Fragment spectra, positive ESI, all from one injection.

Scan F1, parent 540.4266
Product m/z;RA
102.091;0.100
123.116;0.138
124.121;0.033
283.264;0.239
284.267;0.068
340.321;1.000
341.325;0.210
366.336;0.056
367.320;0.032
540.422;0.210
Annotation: C31H58NO6+; most likely C31H57NO6 as [M+H]+. No structure assigned. Likely class: Fatty Acyls. RT 7.9 min.
Structure candidates for C31H57NO6 [M+H]+, most likely first: 0.23 CCCCCCCCCCCCCCCC(=O)OCCN1C(C)(C)CC(OC(=O)CCC(=O)O)CC1(C)C (in silico) | 0.77 not listed
Assigned peaks: 540.422 C31H58NO6+ precursor | 366.336 C23H44NO2+ | 340.321 C21H42NO2+ | 283.264 C18H35O2+ | 102.091 C5H12NO+

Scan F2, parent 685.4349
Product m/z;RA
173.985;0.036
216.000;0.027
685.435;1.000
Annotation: Likely Tris(2,4-di-tert-butylphenyl)phosphate, CC(C)(C)c1ccc(OP(=O)(Oc2ccc(C(C)(C)C)cc2C(C)(C)C)Oc2ccc(C(C)(C)C)cc2C(C)(C)C)c(C(C)(C)C)c1 (C42H63O4P, [M+Na]+). Likely class: Organic phosphoric acids and derivatives. This ion alone may not settle the call. RT 11.7 min.

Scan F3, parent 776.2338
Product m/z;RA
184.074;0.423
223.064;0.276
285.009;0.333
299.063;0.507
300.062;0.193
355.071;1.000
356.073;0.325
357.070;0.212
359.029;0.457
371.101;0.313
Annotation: Likely siloxane background ion. RT 10.5 min.

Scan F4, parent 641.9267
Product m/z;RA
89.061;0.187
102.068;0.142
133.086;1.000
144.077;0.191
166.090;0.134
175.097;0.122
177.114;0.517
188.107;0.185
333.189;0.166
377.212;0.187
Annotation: Fragments with one fitting formula: 144.077 C5H10N3O2+. No confident formula. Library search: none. RT 7.6 min.

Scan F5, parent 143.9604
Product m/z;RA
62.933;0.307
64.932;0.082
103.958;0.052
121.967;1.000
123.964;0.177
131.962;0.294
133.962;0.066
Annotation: Likely inorganic or metal-containing ion. RT 12.9 min.

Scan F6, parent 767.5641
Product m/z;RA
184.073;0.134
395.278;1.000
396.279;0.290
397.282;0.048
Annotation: Best ion formula, uncertain: C42H80NaO10+. RT 8.8 min.
Assigned peaks: 395.278 C21H40NaO5+ | 184.073 C9H12O4+•

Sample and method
Source given for the study: food fermentation metagenome
Instrument: maXis
Sample metadata: treatment: fermented with yogurt culture; material: yogurt (milk with yogurt culture); method: C18 RP-UHPLC, positive mode, Bruker maXis Impact; extract: ethanol
Project: Qiime2 Metabolomics Plugin - Tutorial - Longitudinal Data
Tags: longitudinal data, yogurt fermentation
Accession: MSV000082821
